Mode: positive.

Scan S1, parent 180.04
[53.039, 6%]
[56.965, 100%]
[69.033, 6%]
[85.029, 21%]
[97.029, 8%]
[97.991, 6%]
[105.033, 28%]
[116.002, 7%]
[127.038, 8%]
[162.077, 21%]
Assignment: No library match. Formula: undetermined. Low-mass fragments fit 97.029 C5H5O2+, 85.029 C4H5O2+, 69.033 C4H5O+, 53.039 C4H5+. Retention 15.7 min.

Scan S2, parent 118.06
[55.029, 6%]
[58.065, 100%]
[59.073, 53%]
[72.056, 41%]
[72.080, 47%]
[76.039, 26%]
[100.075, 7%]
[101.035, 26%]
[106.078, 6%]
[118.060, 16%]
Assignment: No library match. Formula: undetermined. Low-mass fragments fit 101.035 C3H5N2O2+, 76.039 C2H6NO2+, 72.056 C2H6N3+, 55.029 C2H3N2+. Retention 13.5 min.

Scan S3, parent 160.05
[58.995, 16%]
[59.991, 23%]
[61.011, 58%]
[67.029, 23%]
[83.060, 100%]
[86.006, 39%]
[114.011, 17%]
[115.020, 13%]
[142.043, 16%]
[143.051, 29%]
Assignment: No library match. Formula: undetermined. Low-mass fragments fit 83.060 C4H7N2+, 67.029 C3H3N2+. Retention 14.3 min.

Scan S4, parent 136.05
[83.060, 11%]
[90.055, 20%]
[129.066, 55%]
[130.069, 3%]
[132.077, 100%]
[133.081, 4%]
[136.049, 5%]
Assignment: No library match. Formula: undetermined. Retention 12.2 min.

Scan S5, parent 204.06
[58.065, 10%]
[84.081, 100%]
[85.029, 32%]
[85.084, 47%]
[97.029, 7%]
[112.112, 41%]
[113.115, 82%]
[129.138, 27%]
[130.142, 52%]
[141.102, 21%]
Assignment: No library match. Formula: undetermined. Retention 12.2 min.

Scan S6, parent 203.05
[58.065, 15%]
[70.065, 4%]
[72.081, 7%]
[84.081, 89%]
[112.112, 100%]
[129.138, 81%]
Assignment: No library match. Formula: undetermined. Low-mass fragments fit 84.081 C5H10N+, 72.081 C4H10N+, 58.065 C3H8N+. Possible markers: 84.081 (lysine or pipecolate immonium). Retention 13.2 min.

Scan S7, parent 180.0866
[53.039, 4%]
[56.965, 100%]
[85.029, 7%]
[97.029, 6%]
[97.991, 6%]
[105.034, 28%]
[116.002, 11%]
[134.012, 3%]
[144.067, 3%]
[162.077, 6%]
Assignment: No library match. Formula: undetermined. Low-mass fragments fit 162.077 C6H12NO4+. Retention 16.5 min.

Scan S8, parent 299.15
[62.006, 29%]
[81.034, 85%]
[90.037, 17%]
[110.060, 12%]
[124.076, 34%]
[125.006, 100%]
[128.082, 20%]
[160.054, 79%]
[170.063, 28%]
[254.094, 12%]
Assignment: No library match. Formula: undetermined. Low-mass fragments fit 128.082 C5H10N3O+, 110.060 C6H8NO+, 81.034 C5H5O+. Retention 12.4 min.

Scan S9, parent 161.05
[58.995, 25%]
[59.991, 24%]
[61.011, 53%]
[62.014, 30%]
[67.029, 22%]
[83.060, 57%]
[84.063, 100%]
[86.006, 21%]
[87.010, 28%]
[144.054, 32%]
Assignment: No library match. Formula: undetermined. Low-mass fragments fit 83.060 C4H7N2+, 67.029 C3H3N2+. Retention 13.4 min.

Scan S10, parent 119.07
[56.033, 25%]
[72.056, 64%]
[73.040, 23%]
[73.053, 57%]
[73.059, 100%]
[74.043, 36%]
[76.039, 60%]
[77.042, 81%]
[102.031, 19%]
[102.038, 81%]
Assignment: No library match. Formula: undetermined. Low-mass fragments fit 76.039 C2H6NO2+, 73.040 C2H5N2O+, 72.056 C2H6N3+. Retention 13.0 min.

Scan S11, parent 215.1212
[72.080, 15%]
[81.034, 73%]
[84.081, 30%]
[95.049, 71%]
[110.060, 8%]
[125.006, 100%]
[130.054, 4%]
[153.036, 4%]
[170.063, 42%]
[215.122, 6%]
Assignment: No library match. Formula: undetermined. Low-mass fragments fit 110.060 C6H8NO+, 95.049 C6H7O+, 84.081 C5H10N+, 81.034 C5H5O+, 72.080 C4H10N+. Possible markers: 84.081 (lysine or pipecolate immonium). Retention 15.2 min.

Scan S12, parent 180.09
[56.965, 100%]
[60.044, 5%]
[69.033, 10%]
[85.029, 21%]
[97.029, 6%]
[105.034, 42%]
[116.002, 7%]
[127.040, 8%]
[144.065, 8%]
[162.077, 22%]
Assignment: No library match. Formula: undetermined. Retention 15.7 min.

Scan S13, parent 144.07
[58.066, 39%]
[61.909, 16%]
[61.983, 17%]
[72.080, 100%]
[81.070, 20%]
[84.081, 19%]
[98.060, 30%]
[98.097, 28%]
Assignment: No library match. Formula: undetermined. Low-mass fragments fit 84.081 C5H10N+, 81.070 C6H9+, 72.080 C4H10N+. Possible markers: 84.081 (lysine or pipecolate immonium). Retention 16.9 min.

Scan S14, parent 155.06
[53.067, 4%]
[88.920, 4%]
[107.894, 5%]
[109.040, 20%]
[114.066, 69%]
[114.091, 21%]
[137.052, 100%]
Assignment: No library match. Formula: undetermined. Retention 12.1 min.

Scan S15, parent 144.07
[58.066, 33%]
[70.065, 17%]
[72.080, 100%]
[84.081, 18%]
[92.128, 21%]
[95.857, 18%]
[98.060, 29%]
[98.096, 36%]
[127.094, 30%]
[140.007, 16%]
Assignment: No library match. Formula: undetermined. Low-mass fragments fit 98.096 C6H12N+, 84.081 C5H10N+, 72.080 C4H10N+, 70.065 C4H8N+. Possible markers: 84.081 (lysine or pipecolate immonium), 70.065 (proline immonium). Retention 15.3 min.

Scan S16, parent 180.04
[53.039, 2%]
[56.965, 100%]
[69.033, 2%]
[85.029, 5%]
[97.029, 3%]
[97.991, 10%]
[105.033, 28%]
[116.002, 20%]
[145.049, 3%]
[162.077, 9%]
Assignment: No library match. Formula: undetermined. Low-mass fragments fit 85.029 C4H5O2+. Retention 19.7 min.

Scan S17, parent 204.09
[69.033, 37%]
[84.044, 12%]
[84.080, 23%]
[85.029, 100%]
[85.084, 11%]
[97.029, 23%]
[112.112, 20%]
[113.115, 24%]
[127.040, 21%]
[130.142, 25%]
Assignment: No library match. Formula: undetermined. Low-mass fragments fit 112.112 C7H14N+, 84.044 C4H6NO+, 69.033 C4H5O+. Retention 12.5 min.

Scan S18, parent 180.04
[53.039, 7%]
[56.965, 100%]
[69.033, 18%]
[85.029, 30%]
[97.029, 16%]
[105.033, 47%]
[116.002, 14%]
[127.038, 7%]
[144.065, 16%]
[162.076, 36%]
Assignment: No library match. Formula: undetermined. Low-mass fragments fit 144.065 C6H10NO3+, 97.029 C5H5O2+, 85.029 C4H5O2+, 69.033 C4H5O+, 53.039 C4H5+. Retention 14.6 min.

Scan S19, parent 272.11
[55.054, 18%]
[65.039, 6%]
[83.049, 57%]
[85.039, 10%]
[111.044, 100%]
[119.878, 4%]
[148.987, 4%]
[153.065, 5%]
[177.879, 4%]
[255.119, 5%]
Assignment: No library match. Formula: undetermined. Low-mass fragments fit 83.049 C5H7O+, 65.039 C5H5+, 55.054 C4H7+. Retention 13.1 min.

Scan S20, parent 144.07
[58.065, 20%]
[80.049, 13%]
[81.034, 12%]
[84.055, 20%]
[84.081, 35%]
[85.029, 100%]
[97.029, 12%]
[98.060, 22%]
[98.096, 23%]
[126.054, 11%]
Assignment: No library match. Formula: undetermined. Low-mass fragments fit 98.096 C6H12N+, 84.081 C5H10N+. Possible markers: 84.081 (lysine or pipecolate immonium). Retention 12.5 min.

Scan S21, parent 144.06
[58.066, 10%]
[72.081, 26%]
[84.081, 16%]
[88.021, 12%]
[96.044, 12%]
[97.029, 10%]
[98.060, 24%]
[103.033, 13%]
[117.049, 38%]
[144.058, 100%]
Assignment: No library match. Formula: undetermined. Low-mass fragments fit 84.081 C5H10N+, 58.066 C3H8N+. Possible markers: 84.081 (lysine or pipecolate immonium). Retention 13.1 min.

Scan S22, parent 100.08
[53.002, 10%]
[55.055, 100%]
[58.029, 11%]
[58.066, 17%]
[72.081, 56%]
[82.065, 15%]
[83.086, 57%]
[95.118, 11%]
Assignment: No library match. Formula: undetermined. Retention 18.0 min.

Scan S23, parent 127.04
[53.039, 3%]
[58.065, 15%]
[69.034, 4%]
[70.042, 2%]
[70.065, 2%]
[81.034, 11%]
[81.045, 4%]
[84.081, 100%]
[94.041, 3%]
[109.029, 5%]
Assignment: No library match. Formula: undetermined. Low-mass fragments fit 109.029 C6H5O2+, 81.034 C5H5O+. Retention 12.5 min.

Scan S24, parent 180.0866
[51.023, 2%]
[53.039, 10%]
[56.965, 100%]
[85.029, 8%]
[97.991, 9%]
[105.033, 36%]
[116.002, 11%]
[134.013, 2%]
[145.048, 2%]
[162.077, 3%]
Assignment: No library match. Formula: undetermined. Retention 21.5 min.

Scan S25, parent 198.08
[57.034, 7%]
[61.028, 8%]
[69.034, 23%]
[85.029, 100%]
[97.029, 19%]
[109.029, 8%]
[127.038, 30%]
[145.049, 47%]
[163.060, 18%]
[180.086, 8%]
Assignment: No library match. Formula: undetermined. Low-mass fragments fit 61.028 C2H5O2+. Retention 12.7 min.

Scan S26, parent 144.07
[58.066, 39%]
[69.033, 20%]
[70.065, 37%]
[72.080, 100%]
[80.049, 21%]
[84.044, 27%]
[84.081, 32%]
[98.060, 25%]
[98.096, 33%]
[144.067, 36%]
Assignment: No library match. Formula: undetermined. Low-mass fragments fit 98.096 C6H12N+, 84.081 C5H10N+, 72.080 C4H10N+, 70.065 C4H8N+. Possible markers: 84.081 (lysine or pipecolate immonium), 70.065 (proline immonium). Retention 13.9 min.

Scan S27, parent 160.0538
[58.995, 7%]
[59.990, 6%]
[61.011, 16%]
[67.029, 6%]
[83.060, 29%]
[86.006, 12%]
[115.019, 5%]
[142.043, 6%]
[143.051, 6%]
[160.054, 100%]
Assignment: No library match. Formula: undetermined. Low-mass fragments fit 83.060 C4H7N2+, 67.029 C3H3N2+. Retention 13.8 min.

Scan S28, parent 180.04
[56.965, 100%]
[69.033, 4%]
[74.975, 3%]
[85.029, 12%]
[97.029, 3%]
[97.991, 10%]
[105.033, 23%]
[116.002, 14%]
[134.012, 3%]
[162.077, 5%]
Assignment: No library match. Formula: undetermined. Low-mass fragments fit 85.029 C4H5O2+. Retention 16.8 min.

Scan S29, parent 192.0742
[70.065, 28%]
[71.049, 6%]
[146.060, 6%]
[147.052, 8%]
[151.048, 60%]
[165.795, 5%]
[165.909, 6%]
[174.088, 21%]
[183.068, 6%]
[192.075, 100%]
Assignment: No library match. Formula: undetermined. Low-mass fragments fit 71.049 C4H7O+, 70.065 C4H8N+. Possible markers: 70.065 (proline immonium). Retention 12.1 min.

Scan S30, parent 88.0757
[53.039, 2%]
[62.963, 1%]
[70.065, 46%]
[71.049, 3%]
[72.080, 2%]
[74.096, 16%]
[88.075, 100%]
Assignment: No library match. Formula: undetermined. Low-mass fragments fit 71.049 C4H7O+, 70.065 C4H8N+. Possible markers: 70.065 (proline immonium). Retention 17.5 min.

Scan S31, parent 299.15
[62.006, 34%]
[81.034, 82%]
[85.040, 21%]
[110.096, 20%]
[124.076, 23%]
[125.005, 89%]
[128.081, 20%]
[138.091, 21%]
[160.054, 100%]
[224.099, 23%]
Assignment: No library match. Formula: undetermined. Low-mass fragments fit 138.091 C8H12NO+, 124.076 C7H10NO+, 85.040 C3H5N2O+, 81.034 C5H5O+. Retention 14.0 min.

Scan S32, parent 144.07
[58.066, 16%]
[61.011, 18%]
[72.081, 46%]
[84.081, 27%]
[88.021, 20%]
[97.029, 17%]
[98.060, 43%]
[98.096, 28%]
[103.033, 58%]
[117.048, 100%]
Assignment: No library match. Formula: undetermined. Low-mass fragments fit 98.096 C6H12N+, 84.081 C5H10N+, 72.081 C4H10N+. Possible markers: 84.081 (lysine or pipecolate immonium). Retention 13.1 min.

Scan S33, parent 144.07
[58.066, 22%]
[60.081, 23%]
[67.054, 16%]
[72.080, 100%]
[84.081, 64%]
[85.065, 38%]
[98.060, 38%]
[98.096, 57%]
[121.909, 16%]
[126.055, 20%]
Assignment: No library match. Formula: undetermined. Low-mass fragments fit 98.096 C6H12N+, 84.081 C5H10N+, 72.080 C4H10N+, 67.054 C5H7+. Possible markers: 84.081 (lysine or pipecolate immonium). Retention 16.1 min.

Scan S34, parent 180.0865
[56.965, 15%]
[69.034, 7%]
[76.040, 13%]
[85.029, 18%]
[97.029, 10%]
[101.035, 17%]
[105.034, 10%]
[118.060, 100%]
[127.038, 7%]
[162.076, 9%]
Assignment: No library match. Formula: undetermined. Low-mass fragments fit 162.076 C6H12NO4+, 101.035 C3H5N2O2+, 76.040 C2H6NO2+. Retention 13.0 min.

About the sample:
Source: Homo sapiens
Mass spectrometer: Q Exactive
This injection: material: urine; extract: chloroform/methanol/water (1:3:1); method: pHILIC, Q Exactive, positive mode MS/MS; clinical group: resistant hypertension patients; smoking: NonSmoker
Dataset: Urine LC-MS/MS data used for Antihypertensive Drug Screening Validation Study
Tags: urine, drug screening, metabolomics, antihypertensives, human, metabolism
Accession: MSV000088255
